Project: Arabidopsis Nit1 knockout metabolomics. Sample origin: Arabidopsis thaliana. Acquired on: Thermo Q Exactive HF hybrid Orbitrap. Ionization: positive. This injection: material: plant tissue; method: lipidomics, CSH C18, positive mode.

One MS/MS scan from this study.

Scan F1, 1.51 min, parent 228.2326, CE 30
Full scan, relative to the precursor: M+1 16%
228.233(1.00) "C14H30NO+ (precursor)"
214.198(0.01)
186.059(0.01)
116.107(0.01) "C6H14NO+ loss of C8H16"
102.091(0.01) "C5H12NO+ loss of C9H18"
95.085(0.01) "C7H11+ loss of C7H19NO"
88.076(0.01) "C4H10NO+ loss of C10H20"
[M+H]+ of C14H29NO; a weak lead is Tetradecanamide, CCCCCCCCCCCCCC(N)=O or something close to it. Likely class: Fatty Acyls.
Possible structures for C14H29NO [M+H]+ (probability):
- Tetradecanamide, CCCCCCCCCCCCCC(N)=O, p=66%
- something else, p=34%
